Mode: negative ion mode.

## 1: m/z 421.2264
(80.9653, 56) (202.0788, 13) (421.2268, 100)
Tentatively Docusate, CCCCC(CC)COC(=O)CC(C(=O)OCC(CC)CCCC)S(=O)(=O)O (C20H38O7S, [M-H]-). Class: Fatty Acyls. (p = 0.54).
Assigned peaks: 80.9653 = HO3S-; 421.2268 = C20H37O7S- precursor
Ranked candidates for C20H38O7S [M-H]-: 0.54 Docusate, CCCCC(CC)COC(=O)CC(C(=O)OCC(CC)CCCC)S(=O)(=O)O; 0.06 1,4-dioctoxy-1,4-dioxobutane-2-sulfonic acid, CCCCCCCCOC(=O)CC(C(=O)OCCCCCCCC)S(=O)(=O)O; 0.05 1,4-di(octan-4-yloxy)-1,4-dioxobutane-2-sulfonic acid, CCCCC(CCC)OC(=O)CC(C(=O)OC(CCC)CCCC)S(=O)(=O)O; 0.04 2,3-bis(2-ethylhexyl)-2-sulfobutanedioic acid, CCCCC(CC)CC(C(=O)O)C(CC(CC)CCCC)(C(=O)O)S(=O)(=O)O; 0.04 1,4-di(octan-3-yloxy)-1,4-dioxobutane-2-sulfonic acid, CCCCCC(CC)OC(=O)CC(C(=O)OC(CC)CCCCC)S(=O)(=O)O; 0.27 other

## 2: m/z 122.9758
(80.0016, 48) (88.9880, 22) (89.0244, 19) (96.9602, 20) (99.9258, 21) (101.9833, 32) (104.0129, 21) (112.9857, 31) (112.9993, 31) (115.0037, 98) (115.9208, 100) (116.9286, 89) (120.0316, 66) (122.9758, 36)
Ion formula C2H3O4S-; adduct and structure open. A better scan would help confirm this. Much of the strong signal is not assigned to this ion.

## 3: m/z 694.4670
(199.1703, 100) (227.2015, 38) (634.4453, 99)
Likely formula C34H68NO8P ([M+HCOO]-, ion C35H69NO10P-). Class: Glycerophospholipids. (p = 0.97).
Assigned peaks: 199.1703 = C12H23O2-; 227.2015 = C14H27O2-; 634.4453 = C33H65NO8P- (loss of C2H4O2)

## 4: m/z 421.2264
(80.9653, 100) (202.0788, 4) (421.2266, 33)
Tentatively Docusate, CCCCC(CC)COC(=O)CC(C(=O)OCC(CC)CCCC)S(=O)(=O)O (C20H38O7S, [M-H]-). A better scan would help confirm this. (p = 0.50).
Assigned peaks: 80.9653 = HO3S-; 421.2266 = C20H37O7S- precursor
Ranked candidates for C20H38O7S [M-H]-: 0.50 Docusate, CCCCC(CC)COC(=O)CC(C(=O)OCC(CC)CCCC)S(=O)(=O)O; 0.05 1,4-dioctoxy-1,4-dioxobutane-2-sulfonic acid, CCCCCCCCOC(=O)CC(C(=O)OCCCCCCCC)S(=O)(=O)O; 0.04 1,4-di(octan-4-yloxy)-1,4-dioxobutane-2-sulfonic acid, CCCCC(CCC)OC(=O)CC(C(=O)OC(CCC)CCCC)S(=O)(=O)O; 0.04 2,3-bis(2-ethylhexyl)-2-sulfobutanedioic acid, CCCCC(CC)CC(C(=O)O)C(CC(CC)CCCC)(C(=O)O)S(=O)(=O)O; 0.04 1,4-di(octan-3-yloxy)-1,4-dioxobutane-2-sulfonic acid, CCCCCC(CC)OC(=O)CC(C(=O)OC(CC)CCCCC)S(=O)(=O)O; 0.33 other

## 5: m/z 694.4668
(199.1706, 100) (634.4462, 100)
Likely formula C34H68NO8P ([M+HCOO]-, ion C35H69NO10P-). Class: Glycerophospholipids. (p = 0.96).
Assigned peaks: 199.1706 = C12H23O2-; 634.4462 = C33H65NO8P- (loss of C2H4O2)

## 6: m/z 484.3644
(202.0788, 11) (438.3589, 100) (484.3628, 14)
Ion formula C27H50NO6-; adduct and structure open. (p = 0.96).
Assigned peaks: 438.3589 = C26H48NO4- (loss of CH2O2); 484.3628 = C27H50NO6- precursor

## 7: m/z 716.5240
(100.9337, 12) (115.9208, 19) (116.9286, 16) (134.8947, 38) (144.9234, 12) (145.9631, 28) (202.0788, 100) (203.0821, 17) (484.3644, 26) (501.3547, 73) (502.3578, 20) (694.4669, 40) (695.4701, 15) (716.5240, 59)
Ion formula C39H75NO8P-; adduct and structure open. A better scan would help confirm this.

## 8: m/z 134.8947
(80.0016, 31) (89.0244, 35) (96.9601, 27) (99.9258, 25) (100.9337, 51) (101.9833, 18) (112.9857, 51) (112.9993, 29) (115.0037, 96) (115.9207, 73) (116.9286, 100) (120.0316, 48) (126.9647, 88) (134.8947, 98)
No annotation.

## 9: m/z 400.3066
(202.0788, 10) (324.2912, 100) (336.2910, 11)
Ion formula probably C22H42NO5-. (p = 0.59).
Assigned peaks: 324.2912 = C20H38NO2- (loss of C2H4O3); 336.2910 = C21H38NO2- (loss of CH2O2 + H2O)

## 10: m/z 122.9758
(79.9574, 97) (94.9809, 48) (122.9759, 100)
Likely formula C2H4O4S ([M-H]-, ion C2H3O4S-). (p = 1.00).
Assigned peaks: 94.9809 = CH3O3S- (loss of CO); 122.9759 = C2H3O4S- precursor
Ranked candidates for C2H4O4S [M-H]-: 0.48 Sulfoacetaldehyde, O=CCS(=O)(=O)O; 0.04 oxirane-2-sulfonic acid, O=S(=O)(O)C1CO1; 0.48 other

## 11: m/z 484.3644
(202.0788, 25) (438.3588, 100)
Ion formula C27H50NO6-; adduct and structure open. (p = 0.96).
Assigned peaks: 438.3588 = C26H48NO4- (loss of CH2O2)

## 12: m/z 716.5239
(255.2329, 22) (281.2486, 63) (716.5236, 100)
Likely formula C39H76NO8P ([M-H]-, ion C39H75NO8P-). Class: Glycerophospholipids. (p = 0.99).
Assigned peaks: 255.2329 = C16H31O2-; 281.2486 = C18H33O2-; 716.5236 = C39H75NO8P- precursor

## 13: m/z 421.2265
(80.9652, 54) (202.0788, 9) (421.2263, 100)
Tentatively Docusate, CCCCC(CC)COC(=O)CC(C(=O)OCC(CC)CCCC)S(=O)(=O)O (C20H38O7S, [M-H]-). (p = 0.54).
Assigned peaks: 80.9652 = HO3S-; 421.2263 = C20H37O7S- precursor
Ranked candidates for C20H38O7S [M-H]-: 0.54 Docusate, CCCCC(CC)COC(=O)CC(C(=O)OCC(CC)CCCC)S(=O)(=O)O; 0.06 1,4-dioctoxy-1,4-dioxobutane-2-sulfonic acid, CCCCCCCCOC(=O)CC(C(=O)OCCCCCCCC)S(=O)(=O)O; 0.05 1,4-di(octan-4-yloxy)-1,4-dioxobutane-2-sulfonic acid, CCCCC(CCC)OC(=O)CC(C(=O)OC(CCC)CCCC)S(=O)(=O)O; 0.04 2,3-bis(2-ethylhexyl)-2-sulfobutanedioic acid, CCCCC(CC)CC(C(=O)O)C(CC(CC)CCCC)(C(=O)O)S(=O)(=O)O; 0.04 1,4-di(octan-3-yloxy)-1,4-dioxobutane-2-sulfonic acid, CCCCCC(CC)OC(=O)CC(C(=O)OC(CC)CCCCC)S(=O)(=O)O; 0.27 other

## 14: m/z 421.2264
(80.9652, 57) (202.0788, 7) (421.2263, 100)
Tentatively Docusate, CCCCC(CC)COC(=O)CC(C(=O)OCC(CC)CCCC)S(=O)(=O)O (C20H38O7S, [M-H]-). A better scan would help confirm this. (p = 0.50).
Assigned peaks: 80.9652 = HO3S-; 421.2263 = C20H37O7S- precursor
Ranked candidates for C20H38O7S [M-H]-: 0.50 Docusate, CCCCC(CC)COC(=O)CC(C(=O)OCC(CC)CCCC)S(=O)(=O)O; 0.05 1,4-dioctoxy-1,4-dioxobutane-2-sulfonic acid, CCCCCCCCOC(=O)CC(C(=O)OCCCCCCCC)S(=O)(=O)O; 0.04 1,4-di(octan-4-yloxy)-1,4-dioxobutane-2-sulfonic acid, CCCCC(CCC)OC(=O)CC(C(=O)OC(CCC)CCCC)S(=O)(=O)O; 0.04 2,3-bis(2-ethylhexyl)-2-sulfobutanedioic acid, CCCCC(CC)CC(C(=O)O)C(CC(CC)CCCC)(C(=O)O)S(=O)(=O)O; 0.04 1,4-di(octan-3-yloxy)-1,4-dioxobutane-2-sulfonic acid, CCCCCC(CC)OC(=O)CC(C(=O)OC(CC)CCCCC)S(=O)(=O)O; 0.33 other

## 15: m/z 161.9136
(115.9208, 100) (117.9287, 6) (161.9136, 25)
Reads as inorganic or metal-containing ion. A better scan would help confirm this. (p = 0.78).

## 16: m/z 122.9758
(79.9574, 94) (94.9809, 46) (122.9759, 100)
Likely formula C2H4O4S ([M-H]-, ion C2H3O4S-). Class: Organic sulfonic acids and derivatives. (p = 1.00).
Assigned peaks: 94.9809 = CH3O3S- (loss of CO); 122.9759 = C2H3O4S- precursor
Ranked candidates for C2H4O4S [M-H]-: 0.48 Sulfoacetaldehyde, O=CCS(=O)(=O)O; 0.04 oxirane-2-sulfonic acid, O=S(=O)(O)C1CO1; 0.48 other

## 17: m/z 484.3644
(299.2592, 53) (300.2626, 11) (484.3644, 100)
Ion formula C27H50NO6-; adduct and structure open. A better scan would help confirm this. (p = 0.94).
Assigned peaks: 299.2592 = C18H35O3-; 484.3644 = C27H50NO6- precursor

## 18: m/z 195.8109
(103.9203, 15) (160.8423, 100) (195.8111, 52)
Reads as inorganic or metal-containing ion. (p = 0.80).

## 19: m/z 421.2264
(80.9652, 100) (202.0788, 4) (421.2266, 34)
Tentatively Docusate, CCCCC(CC)COC(=O)CC(C(=O)OCC(CC)CCCC)S(=O)(=O)O (C20H38O7S, [M-H]-). Class: Fatty Acyls. A better scan would help confirm this. (p = 0.50).
Assigned peaks: 80.9652 = HO3S-; 421.2266 = C20H37O7S- precursor
Ranked candidates for C20H38O7S [M-H]-: 0.50 Docusate, CCCCC(CC)COC(=O)CC(C(=O)OCC(CC)CCCC)S(=O)(=O)O; 0.05 1,4-dioctoxy-1,4-dioxobutane-2-sulfonic acid, CCCCCCCCOC(=O)CC(C(=O)OCCCCCCCC)S(=O)(=O)O; 0.04 1,4-di(octan-4-yloxy)-1,4-dioxobutane-2-sulfonic acid, CCCCC(CCC)OC(=O)CC(C(=O)OC(CCC)CCCC)S(=O)(=O)O; 0.04 2,3-bis(2-ethylhexyl)-2-sulfobutanedioic acid, CCCCC(CC)CC(C(=O)O)C(CC(CC)CCCC)(C(=O)O)S(=O)(=O)O; 0.04 1,4-di(octan-3-yloxy)-1,4-dioxobutane-2-sulfonic acid, CCCCCC(CC)OC(=O)CC(C(=O)OC(CC)CCCCC)S(=O)(=O)O; 0.33 other

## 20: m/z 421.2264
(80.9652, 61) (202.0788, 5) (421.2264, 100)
Tentatively Docusate, CCCCC(CC)COC(=O)CC(C(=O)OCC(CC)CCCC)S(=O)(=O)O (C20H38O7S, [M-H]-). Class: Fatty Acyls. A better scan would help confirm this. (p = 0.50).
Assigned peaks: 80.9652 = HO3S-; 421.2264 = C20H37O7S- precursor
Ranked candidates for C20H38O7S [M-H]-: 0.50 Docusate, CCCCC(CC)COC(=O)CC(C(=O)OCC(CC)CCCC)S(=O)(=O)O; 0.05 1,4-dioctoxy-1,4-dioxobutane-2-sulfonic acid, CCCCCCCCOC(=O)CC(C(=O)OCCCCCCCC)S(=O)(=O)O; 0.04 1,4-di(octan-4-yloxy)-1,4-dioxobutane-2-sulfonic acid, CCCCC(CCC)OC(=O)CC(C(=O)OC(CCC)CCCC)S(=O)(=O)O; 0.04 2,3-bis(2-ethylhexyl)-2-sulfobutanedioic acid, CCCCC(CC)CC(C(=O)O)C(CC(CC)CCCC)(C(=O)O)S(=O)(=O)O; 0.04 1,4-di(octan-3-yloxy)-1,4-dioxobutane-2-sulfonic acid, CCCCCC(CC)OC(=O)CC(C(=O)OC(CC)CCCCC)S(=O)(=O)O; 0.33 other

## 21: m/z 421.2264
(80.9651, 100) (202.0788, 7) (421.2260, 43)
Tentatively Docusate, CCCCC(CC)COC(=O)CC(C(=O)OCC(CC)CCCC)S(=O)(=O)O (C20H38O7S, [M-H]-). Class: Fatty Acyls. A better scan would help confirm this. (p = 0.50).
Assigned peaks: 80.9651 = HO3S-; 421.2260 = C20H37O7S- precursor
Ranked candidates for C20H38O7S [M-H]-: 0.50 Docusate, CCCCC(CC)COC(=O)CC(C(=O)OCC(CC)CCCC)S(=O)(=O)O; 0.05 1,4-dioctoxy-1,4-dioxobutane-2-sulfonic acid, CCCCCCCCOC(=O)CC(C(=O)OCCCCCCCC)S(=O)(=O)O; 0.04 1,4-di(octan-4-yloxy)-1,4-dioxobutane-2-sulfonic acid, CCCCC(CCC)OC(=O)CC(C(=O)OC(CCC)CCCC)S(=O)(=O)O; 0.04 2,3-bis(2-ethylhexyl)-2-sulfobutanedioic acid, CCCCC(CC)CC(C(=O)O)C(CC(CC)CCCC)(C(=O)O)S(=O)(=O)O; 0.04 1,4-di(octan-3-yloxy)-1,4-dioxobutane-2-sulfonic acid, CCCCCC(CC)OC(=O)CC(C(=O)OC(CC)CCCCC)S(=O)(=O)O; 0.33 other

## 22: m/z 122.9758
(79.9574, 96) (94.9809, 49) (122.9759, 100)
Likely formula C2H4O4S ([M-H]-, ion C2H3O4S-). Class: Organic sulfonic acids and derivatives. (p = 0.99).
Assigned peaks: 94.9809 = CH3O3S- (loss of CO); 122.9759 = C2H3O4S- precursor
Ranked candidates for C2H4O4S [M-H]-: 0.48 Sulfoacetaldehyde, O=CCS(=O)(=O)O; 0.04 oxirane-2-sulfonic acid, O=S(=O)(O)C1CO1; 0.48 other

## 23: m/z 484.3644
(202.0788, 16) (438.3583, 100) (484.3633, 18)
Ion formula C27H50NO6-; adduct and structure open. (p = 0.96).
Assigned peaks: 438.3583 = C26H48NO4- (loss of CH2O2); 484.3633 = C27H50NO6- precursor

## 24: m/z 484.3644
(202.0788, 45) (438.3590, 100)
Ion formula C27H50NO6-; adduct and structure open. (p = 0.96).
Assigned peaks: 438.3590 = C26H48NO4- (loss of CH2O2)

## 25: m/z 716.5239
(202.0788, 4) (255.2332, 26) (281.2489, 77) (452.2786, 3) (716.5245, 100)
Tentatively the lipid PE 34:1 (C39H76NO8P, [M-H]-). (p = 0.53).
Assigned peaks: 255.2332 = C16H31O2-; 281.2489 = C18H33O2-; 452.2786 = C21H43NO7P-; 716.5245 = C39H75NO8P- precursor

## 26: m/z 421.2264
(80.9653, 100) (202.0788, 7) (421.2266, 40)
Tentatively Docusate, CCCCC(CC)COC(=O)CC(C(=O)OCC(CC)CCCC)S(=O)(=O)O (C20H38O7S, [M-H]-). Class: Fatty Acyls. A better scan would help confirm this. (p = 0.50).
Assigned peaks: 80.9653 = HO3S-; 421.2266 = C20H37O7S- precursor
Ranked candidates for C20H38O7S [M-H]-: 0.50 Docusate, CCCCC(CC)COC(=O)CC(C(=O)OCC(CC)CCCC)S(=O)(=O)O; 0.05 1,4-dioctoxy-1,4-dioxobutane-2-sulfonic acid, CCCCCCCCOC(=O)CC(C(=O)OCCCCCCCC)S(=O)(=O)O; 0.04 1,4-di(octan-4-yloxy)-1,4-dioxobutane-2-sulfonic acid, CCCCC(CCC)OC(=O)CC(C(=O)OC(CCC)CCCC)S(=O)(=O)O; 0.04 2,3-bis(2-ethylhexyl)-2-sulfobutanedioic acid, CCCCC(CC)CC(C(=O)O)C(CC(CC)CCCC)(C(=O)O)S(=O)(=O)O; 0.04 1,4-di(octan-3-yloxy)-1,4-dioxobutane-2-sulfonic acid, CCCCCC(CC)OC(=O)CC(C(=O)OC(CC)CCCCC)S(=O)(=O)O; 0.33 other

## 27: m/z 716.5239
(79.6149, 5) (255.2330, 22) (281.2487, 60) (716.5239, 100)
Likely formula C39H76NO8P ([M-H]-, ion C39H75NO8P-). Class: Glycerophospholipids. (p = 0.99).
Assigned peaks: 255.2330 = C16H31O2-; 281.2487 = C18H33O2-; 716.5239 = C39H75NO8P- precursor

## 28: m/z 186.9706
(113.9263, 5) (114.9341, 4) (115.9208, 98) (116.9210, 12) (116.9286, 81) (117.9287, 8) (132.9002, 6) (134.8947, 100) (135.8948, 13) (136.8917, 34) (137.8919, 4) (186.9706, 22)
Reads as inorganic or metal-containing ion. (p = 0.80).

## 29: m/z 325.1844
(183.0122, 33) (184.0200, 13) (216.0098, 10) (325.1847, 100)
[M-H]- of C18H30O3S; a weak lead is 4-dodecan-2-ylbenzenesulfonic acid, CCCCCCCCCCC(C)c1ccc(S(=O)(=O)O)cc1 or something close to it. Class: Benzene and substituted derivatives. (p = 0.51).
Assigned peaks: 183.0122 = C8H7O3S-; 184.0200 = C8H8O3S-•; 325.1847 = C18H29O3S- precursor
Ranked candidates for C18H30O3S [M-H]-: 0.10 4-dodecan-3-ylbenzenesulfonic acid, CCCCCCCCCC(CC)c1ccc(S(=O)(=O)O)cc1; 0.08 4-dodecan-2-ylbenzenesulfonic acid, CCCCCCCCCCC(C)c1ccc(S(=O)(=O)O)cc1; 0.04 4-dodecan-5-ylbenzenesulfonic acid, CCCCCCCC(CCCC)c1ccc(S(=O)(=O)O)cc1; 0.04 4-dodecan-4-ylbenzenesulfonic acid, CCCCCCCCC(CCC)c1ccc(S(=O)(=O)O)cc1; 0.03 4-dodecan-6-ylbenzenesulfonic acid, CCCCCCC(CCCCC)c1ccc(S(=O)(=O)O)cc1; 0.71 other
